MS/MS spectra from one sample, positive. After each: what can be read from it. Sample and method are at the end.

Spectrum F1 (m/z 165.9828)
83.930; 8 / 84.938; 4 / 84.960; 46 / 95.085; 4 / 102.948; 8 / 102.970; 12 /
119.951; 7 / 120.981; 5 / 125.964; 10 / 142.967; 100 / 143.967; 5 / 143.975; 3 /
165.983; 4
Reads as inorganic or metal-containing ion. RT 5.1 min.

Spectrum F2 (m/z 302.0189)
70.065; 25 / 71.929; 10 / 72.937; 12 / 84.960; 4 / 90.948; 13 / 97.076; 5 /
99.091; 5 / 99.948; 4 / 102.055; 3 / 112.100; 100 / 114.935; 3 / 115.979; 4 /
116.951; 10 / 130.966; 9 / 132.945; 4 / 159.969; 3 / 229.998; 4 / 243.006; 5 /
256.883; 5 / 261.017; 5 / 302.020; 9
Fragments with one fitting formula: 97.076 C5H9N2+, 70.065 C4H8N+. Commonly read as 70.065 (proline immonium), though other structures fit. RT 5.1 min.

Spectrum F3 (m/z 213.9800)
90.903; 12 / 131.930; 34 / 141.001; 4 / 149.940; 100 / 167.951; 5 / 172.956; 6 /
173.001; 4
Reads as inorganic or metal-containing ion. RT 5.1 min.

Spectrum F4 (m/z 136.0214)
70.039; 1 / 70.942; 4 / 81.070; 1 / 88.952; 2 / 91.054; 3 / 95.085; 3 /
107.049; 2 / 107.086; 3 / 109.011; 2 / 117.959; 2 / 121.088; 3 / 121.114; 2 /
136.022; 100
Precursor loses HCN to 109.011. Ion formula probably C7H6NS+. This spectrum alone may not be enough to confirm it. RT 5.2 min.

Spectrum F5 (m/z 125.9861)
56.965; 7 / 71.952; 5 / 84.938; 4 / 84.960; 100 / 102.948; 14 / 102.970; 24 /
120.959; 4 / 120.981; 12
Reads as inorganic or metal-containing ion. RT 5.2 min.

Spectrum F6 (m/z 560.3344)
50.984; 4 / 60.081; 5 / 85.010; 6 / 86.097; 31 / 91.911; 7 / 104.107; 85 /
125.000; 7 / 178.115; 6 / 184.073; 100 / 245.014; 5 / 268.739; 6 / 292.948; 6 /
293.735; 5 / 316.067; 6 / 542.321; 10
Assigned ions: 184.073 C5H15NO4P+, 125.000 C2H6O4P+, 104.107 C5H14NO+, 86.097 C5H12N+. C28H51NO8P+; most likely C28H50NO8P as [M+H]+. No structure assigned. RT 5.2 min.

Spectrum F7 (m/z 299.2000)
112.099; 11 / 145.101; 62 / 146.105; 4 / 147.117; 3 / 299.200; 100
Peaks explained: 147.117 C11H15+, 145.101 C11H13+. Ion formula probably C20H27O2+. RT 5.2 min.
Ranked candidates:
  CC(C)(O)c1ccc2c(c1)CCC1C(C)(C(=O)O)CCCC21C as [M+H-H2O]+: 26%
  C=CCc1ccc2c(c1)CCC1C(C)(C(=O)O)CCCC21C as [M+H]+: 4%
  C=C(C)c1ccc2c(c1)CCC1C(C)(C(=O)O)CCCC21C as [M+H]+: 4%
  other: 66%

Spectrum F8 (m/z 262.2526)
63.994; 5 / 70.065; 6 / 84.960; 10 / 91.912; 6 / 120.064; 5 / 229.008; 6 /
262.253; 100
Ion formula probably C18H32N+. Possibly formed in the source. RT 5.2 min.

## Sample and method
Sample origin: Rattus norvegicus
Instrument: Q Exactive
Study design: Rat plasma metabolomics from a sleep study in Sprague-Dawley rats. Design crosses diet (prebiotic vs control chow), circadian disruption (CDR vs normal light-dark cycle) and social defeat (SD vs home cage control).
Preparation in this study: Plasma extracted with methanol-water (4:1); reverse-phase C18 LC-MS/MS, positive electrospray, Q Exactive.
This injection: material: blood plasma; light cycle: normal light-dark; treatment: prebiotic diet; method: C18 reverse phase, positive mode, Q Exactive; time: day 60; strain: Sprague-Dawley; extract: methanol-water (4:1); latitude and longitude as deposited: 40.10 N, 102.50 W
Dataset: ONR Primary - Rat - plasma
